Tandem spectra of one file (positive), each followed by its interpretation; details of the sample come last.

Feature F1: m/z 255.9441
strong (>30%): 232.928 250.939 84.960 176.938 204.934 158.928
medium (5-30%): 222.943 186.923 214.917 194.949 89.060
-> Reads as inorganic or metal-containing ion. Estimated probability 0.80. RT 161 s.

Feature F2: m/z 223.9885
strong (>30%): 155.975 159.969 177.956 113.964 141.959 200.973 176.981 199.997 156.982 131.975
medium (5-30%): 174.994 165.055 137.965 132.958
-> Reads as inorganic or metal-containing ion. Estimated probability 0.80. RT 162 s.

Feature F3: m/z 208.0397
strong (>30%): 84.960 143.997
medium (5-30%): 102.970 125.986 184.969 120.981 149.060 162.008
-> Likely calcium adduct ion: CaC7H10N3O2+. Estimated probability 0.80. RT 162 s.

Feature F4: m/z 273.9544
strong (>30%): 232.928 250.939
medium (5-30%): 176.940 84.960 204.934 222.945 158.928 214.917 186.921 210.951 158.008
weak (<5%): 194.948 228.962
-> Reads as inorganic or metal-containing ion. Estimated probability 0.80. RT 164 s.

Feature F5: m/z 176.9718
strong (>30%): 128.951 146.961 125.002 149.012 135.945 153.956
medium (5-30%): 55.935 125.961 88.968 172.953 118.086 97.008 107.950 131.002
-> Reads as inorganic or metal-containing ion. Estimated probability 0.80. RT 165 s.

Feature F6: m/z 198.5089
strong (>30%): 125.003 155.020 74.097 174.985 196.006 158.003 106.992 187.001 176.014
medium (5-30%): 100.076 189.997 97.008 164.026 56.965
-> Unknown. RT 165 s.

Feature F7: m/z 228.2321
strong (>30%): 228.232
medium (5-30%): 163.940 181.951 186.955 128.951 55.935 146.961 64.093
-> Reads as inorganic or metal-containing ion. Estimated probability 0.80. RT 165 s.

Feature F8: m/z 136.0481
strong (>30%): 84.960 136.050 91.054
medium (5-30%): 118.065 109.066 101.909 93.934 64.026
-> The ion is C4H7N3NaO+. Another ion of the same compound would help confirm this. RT 167 s.

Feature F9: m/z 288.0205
strong (>30%): 156.011 [C6H6NO2S+ (loss of C4H5ClN2O)] 108.044 [C6H6NO+ (loss of C4H5ClN2O2S)]
medium (5-30%): 92.049 [C6H6N+ (loss of C4H5ClN2O3S)] 158.007 157.015 68.050 [C4H6N+] 110.060 [C6H8NO+ (loss of C4H3ClN2O2S)] 109.048
weak (<5%): 132.014
-> Tentatively Cc1onc(NS(=O)(=O)c2ccc(N)cc2)c1Cl (C10H10ClN3O3S, [M+H]+). Estimated probability 0.67. RT 169 s.
Structure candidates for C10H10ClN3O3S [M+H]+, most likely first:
  0.67 Cc1onc(NS(=O)(=O)c2ccc(N)cc2)c1Cl
  0.33 other

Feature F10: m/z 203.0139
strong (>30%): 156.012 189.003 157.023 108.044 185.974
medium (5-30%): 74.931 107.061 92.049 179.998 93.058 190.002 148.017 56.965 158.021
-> Not annotated. RT 169 s.

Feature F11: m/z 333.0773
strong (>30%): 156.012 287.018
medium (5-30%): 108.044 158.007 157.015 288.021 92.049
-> Unassigned. RT 170 s.

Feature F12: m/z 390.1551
strong (>30%): 214.086 [C13H12NO2+ (loss of C7H12O5)] 390.155 [precursor] 149.024 [C8H5O3+]
medium (5-30%): 284.092 [C16H14NO4+ (loss of C4H10O3)] 252.065 229.110 [C14H15NO2+•] 226.087 [C14H12NO2+ (loss of C6H12O5)] 270.076 [C15H12NO4+ (loss of C5H12O3)] 358.130 [C19H20NO6+ (loss of CH4O)] 298.107 [C17H16NO4+ (loss of C3H8O3)] 215.090
-> Likely formula C20H23NO7 ([M+H]+, ion C20H24NO7+). Estimated probability 0.73. RT 170 s.

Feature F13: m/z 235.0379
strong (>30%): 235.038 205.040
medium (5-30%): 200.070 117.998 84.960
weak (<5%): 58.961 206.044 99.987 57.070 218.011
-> Ion formula probably C10H8ClN4O+. The call may need more than this one scan. RT 171 s.

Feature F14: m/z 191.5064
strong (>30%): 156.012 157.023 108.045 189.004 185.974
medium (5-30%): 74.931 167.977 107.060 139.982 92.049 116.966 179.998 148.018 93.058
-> Unassigned. RT 171 s.

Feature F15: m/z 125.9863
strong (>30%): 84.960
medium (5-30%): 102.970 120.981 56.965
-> Likely calcium adduct ion: CaC3H4NO2+. Estimated probability 0.65. RT 172 s.

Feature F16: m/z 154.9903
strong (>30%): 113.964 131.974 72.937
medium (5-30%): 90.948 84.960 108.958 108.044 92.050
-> Reads as inorganic or metal-containing ion. Estimated probability 0.80. RT 175 s.

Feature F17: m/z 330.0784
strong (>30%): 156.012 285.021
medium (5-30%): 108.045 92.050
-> Mass differences fit C2H7N to 285.021. Ranked ion formulas (unconfirmed): C9H20N3O6S2+ (94% of fragment height); C17H16NO4S+ (89% of fragment height). RT 175 s.

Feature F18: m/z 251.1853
strong (>30%): 59.050 [C3H7O+ (loss of C9H20O4)]
medium (5-30%): 191.071 117.091 [C6H13O2+ (loss of C6H14O3)] 210.951 84.960 232.928 57.034 [C3H5O+ (loss of C9H22O4)]
weak (<5%): 182.045 234.795
-> Tentatively Tetrapropylene glycol, CC(O)COC(C)COC(C)COC(C)CO (C12H26O5, [M+H]+). Likely class: Organooxygen compounds. Estimated probability 0.62. RT 176 s.
Structure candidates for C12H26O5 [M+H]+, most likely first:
  0.62 Tetrapropylene glycol, CC(O)COC(C)COC(C)COC(C)CO
  0.05 CC(O)COC(C)COCC(C)OCC(C)O
  0.33 other

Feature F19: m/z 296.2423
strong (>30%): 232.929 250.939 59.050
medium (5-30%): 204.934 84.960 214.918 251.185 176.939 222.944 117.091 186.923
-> Reads as inorganic or metal-containing ion. Estimated probability 0.80. RT 177 s.

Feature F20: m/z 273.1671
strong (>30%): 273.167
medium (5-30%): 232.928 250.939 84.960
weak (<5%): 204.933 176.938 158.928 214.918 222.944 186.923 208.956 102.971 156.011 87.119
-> The ion is C12H26NaO5+. Another ion of the same compound would help confirm this. RT 178 s.

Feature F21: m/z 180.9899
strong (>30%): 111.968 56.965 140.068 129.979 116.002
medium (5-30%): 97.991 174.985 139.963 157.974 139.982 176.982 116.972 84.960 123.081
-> Reads as inorganic or metal-containing ion. Estimated probability 0.80. RT 178 s.

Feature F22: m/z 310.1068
strong (>30%): 310.107 [precursor] 282.076 [C16H12NO4+ (loss of C2H4)]
medium (5-30%): 238.087 [C15H12NO2+ (loss of C3H4O2)]
-> Likely formula C18H15NO4 ([M+H]+, ion C18H16NO4+). Estimated probability 0.88. RT 179 s.
Structure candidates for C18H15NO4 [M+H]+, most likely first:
  0.47 ethyl 4-(1,3-dioxo-4H-isoquinolin-2-yl)benzoate, CCOC(=O)c1ccc(N2C(=O)Cc3ccccc3C2=O)cc1
  0.04 ethyl 2-(4-hydroxyphenyl)-4-oxoquinoline-1-carboxylate, CCOC(=O)n1c(-c2ccc(O)cc2)cc(=O)c2ccccc21
  0.49 other

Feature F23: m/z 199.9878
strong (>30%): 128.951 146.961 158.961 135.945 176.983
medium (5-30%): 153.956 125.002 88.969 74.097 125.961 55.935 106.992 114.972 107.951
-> Reads as inorganic or metal-containing ion. Estimated probability 0.80. RT 180 s.

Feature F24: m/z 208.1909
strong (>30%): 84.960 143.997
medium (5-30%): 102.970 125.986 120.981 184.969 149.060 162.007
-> Ion formula probably C10H26NO3+. The call may need more than this one scan. Some main peaks are unassigned, so the spectrum may be mixed. RT 181 s.

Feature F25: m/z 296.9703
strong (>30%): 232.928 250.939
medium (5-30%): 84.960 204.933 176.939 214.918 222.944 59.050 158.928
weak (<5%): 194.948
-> Reads as inorganic or metal-containing ion. Estimated probability 0.80. RT 183 s.

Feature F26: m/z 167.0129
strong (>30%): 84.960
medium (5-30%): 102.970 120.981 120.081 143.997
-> Likely calcium adduct ion: CaC5H7N2O2+. Estimated probability 0.86. RT 183 s.

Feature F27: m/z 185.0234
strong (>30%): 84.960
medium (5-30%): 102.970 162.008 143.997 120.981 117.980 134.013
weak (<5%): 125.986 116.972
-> Likely calcium adduct ion: CaC5H9N2O3+. Estimated probability 0.93. RT 185 s.

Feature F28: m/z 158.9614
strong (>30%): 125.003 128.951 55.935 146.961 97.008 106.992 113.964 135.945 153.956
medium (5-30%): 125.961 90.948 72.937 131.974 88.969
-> Reads as inorganic or metal-containing ion. Estimated probability 0.80. RT 186 s.

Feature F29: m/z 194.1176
strong (>30%): 194.118 [precursor] 135.044 [C8H7O2+ (loss of C3H9N)]
medium (5-30%): 58.066 [C3H8N+ (loss of C8H8O2)]
weak (<5%): 107.049 [C7H7O+ (loss of C4H9NO)]
-> Tentatively (4-carboxyphenyl)methyl-trimethylazanium, C[N+](C)(C)Cc1ccc(C(=O)O)cc1 (C11H16NO2, [M]+). Estimated probability 0.58. RT 186 s.
Structure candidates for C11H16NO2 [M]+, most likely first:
  0.58 (4-carboxyphenyl)methyl-trimethylazanium, C[N+](C)(C)Cc1ccc(C(=O)O)cc1
  0.06 (3-carboxyphenyl)methyl-trimethylazanium, C[N+](C)(C)Cc1cccc(C(=O)O)c1
  0.36 other
